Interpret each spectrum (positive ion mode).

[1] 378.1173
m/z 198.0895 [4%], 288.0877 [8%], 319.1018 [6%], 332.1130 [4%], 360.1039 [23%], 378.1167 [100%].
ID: Mass differences fit H2O to 360.1039, CH2O2 to 332.1130. No confident formula. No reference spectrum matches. Eluted at 74 s.

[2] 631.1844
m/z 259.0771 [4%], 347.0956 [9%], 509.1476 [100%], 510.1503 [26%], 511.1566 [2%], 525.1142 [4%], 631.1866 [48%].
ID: Ion formula probably C25H36NaO17+. Eluted at 89 s.

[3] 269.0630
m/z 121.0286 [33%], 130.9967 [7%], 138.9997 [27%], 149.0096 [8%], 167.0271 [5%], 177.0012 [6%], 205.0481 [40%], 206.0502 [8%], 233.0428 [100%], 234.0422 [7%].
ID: Ion formula probably C12H13O7+. Eluted at 106 s.
Fragment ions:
121.0286 = C7H5O2+
130.9967 = C4H3O5+
177.0012 = C5H5O7+ (C7H8 lost)
205.0481 = C11H9O4+ (CH2O2 + H2O lost)
233.0428 = C12H9O5+ (2 H2O lost)

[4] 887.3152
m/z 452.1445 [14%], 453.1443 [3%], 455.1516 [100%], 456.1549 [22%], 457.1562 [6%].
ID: Ion formula probably C38H56NaO22+. Another ion of the same compound would help confirm this. Eluted at 141 s.

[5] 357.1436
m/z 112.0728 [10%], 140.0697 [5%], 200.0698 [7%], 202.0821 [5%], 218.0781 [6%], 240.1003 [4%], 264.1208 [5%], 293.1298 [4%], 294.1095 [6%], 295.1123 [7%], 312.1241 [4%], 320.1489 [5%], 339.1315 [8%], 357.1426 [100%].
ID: Mass differences fit H2O to 339.1315. Candidate ion formulas, none certain: C14H26N2NaO5S+, score 0.11. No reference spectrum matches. Eluted at 195 s.

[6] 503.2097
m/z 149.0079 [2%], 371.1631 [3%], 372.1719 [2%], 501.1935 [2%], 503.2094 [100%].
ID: Ion formula probably C21H36NaO12+. Another ion of the same compound would help confirm this. Eluted at 196 s.
Fragment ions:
149.0079 = C4H5O6+
371.1631 = C16H28NaO8+
503.2094 = C21H36NaO12+ (precursor)

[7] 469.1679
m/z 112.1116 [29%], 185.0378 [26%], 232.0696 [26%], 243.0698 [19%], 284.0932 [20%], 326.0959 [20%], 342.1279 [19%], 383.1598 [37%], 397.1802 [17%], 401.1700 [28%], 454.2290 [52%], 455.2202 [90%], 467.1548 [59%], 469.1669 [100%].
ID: The ion is C20H30NaO11+. A better scan would help confirm this. Eluted at 196 s.

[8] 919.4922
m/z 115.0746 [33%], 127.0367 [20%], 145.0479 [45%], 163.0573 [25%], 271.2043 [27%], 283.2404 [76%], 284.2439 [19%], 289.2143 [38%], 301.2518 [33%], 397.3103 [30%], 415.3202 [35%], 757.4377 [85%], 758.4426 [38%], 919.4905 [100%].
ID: C45H75O19+; most likely C45H74O19 as [M+H]+. No structure assigned. Class: Steroids and steroid derivatives. Eluted at 235 s.
Fragment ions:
115.0746 = C6H11O2+
127.0367 = C6H7O3+
145.0479 = C6H9O4+
163.0573 = C6H11O5+
271.2043 = C19H27O+
283.2404 = C21H31+
289.2143 = C19H29O2+
301.2518 = C21H33O+
397.3103 = C27H41O2+
415.3202 = C27H43O3+
757.4377 = C39H65O14+
919.4905 = C45H75O19+ (precursor)

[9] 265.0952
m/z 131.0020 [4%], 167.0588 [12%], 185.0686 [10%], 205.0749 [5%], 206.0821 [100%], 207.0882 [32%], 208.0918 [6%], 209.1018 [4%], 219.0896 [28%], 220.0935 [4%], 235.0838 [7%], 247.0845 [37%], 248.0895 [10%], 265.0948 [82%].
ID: [M+H]+ of C16H12N2O2, probably Perlolyrine, OCc1ccc(-c2nccc3c2[nH]c2ccccc23)o1. Eluted at 236 s.
Fragment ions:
167.0588 = C11H7N2+ (C5H6O2 lost)
185.0686 = C11H9N2O+ (C5H4O lost)
205.0749 = C14H9N2+ (C2H4O2 lost)
219.0896 = C15H11N2+ (CH2O2 lost)
235.0838 = C15H11N2O+ (CH2O lost)
247.0845 = C16H11N2O+ (H2O lost)
265.0948 = C16H13N2O2+ (precursor)
Candidates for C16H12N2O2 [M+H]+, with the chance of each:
Perlolyrine, OCc1ccc(-c2nccc3c2[nH]c2ccccc23)o1: 0.74
not listed: 0.26

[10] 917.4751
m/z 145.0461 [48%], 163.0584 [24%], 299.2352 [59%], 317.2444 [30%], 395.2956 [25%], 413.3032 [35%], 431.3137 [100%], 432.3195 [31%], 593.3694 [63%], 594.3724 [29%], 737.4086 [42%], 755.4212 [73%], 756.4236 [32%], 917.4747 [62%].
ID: Tentatively CC1CCC2(OC1)OC1CC3C4CCC5CC(OC6OC(CO)C(OC7OC(CO)C(OC8OC(CO)C(O)C(O)C8O)C(O)C7O)C(O)C6O)CCC5(C)C4CC(=O)C3(C)C1C2C or a related isomer (C45H72O19, [M+H]+). Eluted at 247 s.
Fragment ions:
163.0584 = C6H11O5+
299.2352 = C21H31O+
317.2444 = C21H33O2+
413.3032 = C27H41O3+
431.3137 = C27H43O4+
593.3694 = C33H53O9+
917.4747 = C45H73O19+ (precursor)

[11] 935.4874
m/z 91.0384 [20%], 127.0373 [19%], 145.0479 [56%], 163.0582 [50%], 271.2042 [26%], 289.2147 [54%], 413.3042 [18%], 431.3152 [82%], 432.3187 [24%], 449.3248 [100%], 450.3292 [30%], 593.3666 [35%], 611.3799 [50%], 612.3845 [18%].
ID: C45H75O20+; most likely C45H74O20 as [M+H]+. No structure assigned. Eluted at 269 s.
Fragment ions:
91.0384 = C3H7O3+
127.0373 = C6H7O3+
145.0479 = C6H9O4+
163.0582 = C6H11O5+
271.2042 = C19H27O+
289.2147 = C19H29O2+
413.3042 = C27H41O3+
431.3152 = C27H43O4+
449.3248 = C27H45O5+
593.3666 = C33H53O9+
611.3799 = C33H55O10+

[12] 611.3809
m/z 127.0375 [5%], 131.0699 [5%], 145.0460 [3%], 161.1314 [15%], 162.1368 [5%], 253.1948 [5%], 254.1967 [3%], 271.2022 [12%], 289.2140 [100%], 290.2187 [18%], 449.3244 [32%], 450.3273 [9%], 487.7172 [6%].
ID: Ion formula probably C33H55O10+. A better scan would help confirm this. Eluted at 269 s.
Fragment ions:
127.0375 = C6H7O3+
131.0699 = C6H11O3+
161.1314 = C12H17+
253.1948 = C19H25+
271.2022 = C19H27O+
289.2140 = C19H29O2+
449.3244 = C27H45O5+

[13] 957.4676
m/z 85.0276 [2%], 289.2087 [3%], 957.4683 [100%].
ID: C45H74NaO20+; most likely C45H74O20 as [M+Na]+. No structure assigned. Another ion of the same compound would help confirm this. Eluted at 270 s.
Fragment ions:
85.0276 = C4H5O2+
289.2087 = C17H30NaO2+
957.4683 = C45H74NaO20+ (precursor)

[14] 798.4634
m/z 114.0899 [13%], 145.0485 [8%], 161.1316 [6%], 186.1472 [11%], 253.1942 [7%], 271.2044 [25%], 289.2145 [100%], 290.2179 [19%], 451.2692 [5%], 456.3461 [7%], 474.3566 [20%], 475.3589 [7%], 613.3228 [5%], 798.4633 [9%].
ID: C41H68NO14+; most likely C41H67NO14 as [M+H]+. No structure assigned. Eluted at 275 s.
Fragment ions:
114.0899 = C6H12NO+
145.0485 = C6H9O4+
161.1316 = C12H17+
186.1472 = C10H20NO2+
253.1942 = C19H25+
271.2044 = C19H27O+
289.2145 = C19H29O2+
451.2692 = C25H39O7+
456.3461 = C29H46NO3+
474.3566 = C29H48NO4+
798.4633 = C41H68NO14+ (precursor)

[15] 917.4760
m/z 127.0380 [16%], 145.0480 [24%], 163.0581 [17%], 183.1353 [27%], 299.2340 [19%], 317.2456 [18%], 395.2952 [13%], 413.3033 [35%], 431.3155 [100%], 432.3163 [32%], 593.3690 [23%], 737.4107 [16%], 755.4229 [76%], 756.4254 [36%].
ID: Tentatively CC1CCC2(OC1)OC1CC3C4CCC5CC(OC6OC(CO)C(OC7OC(CO)C(OC8OC(CO)C(O)C(O)C8O)C(O)C7O)C(O)C6O)CCC5(C)C4CC(=O)C3(C)C1C2C or a related isomer (C45H72O19, [M+H]+). Eluted at 280 s.
Fragment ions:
127.0380 = C6H7O3+
145.0480 = C6H9O4+
163.0581 = C6H11O5+
183.1353 = C11H19O2+
299.2340 = C21H31O+
317.2456 = C21H33O2+
413.3033 = C27H41O3+
431.3155 = C27H43O4+
593.3690 = C33H53O9+

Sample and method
Source given for the study: food metagenome
Instrument: maXis
Method: dilution 1x
Material: raw organic golden berries
Title: GFOP - subsets - Qemistree
Repository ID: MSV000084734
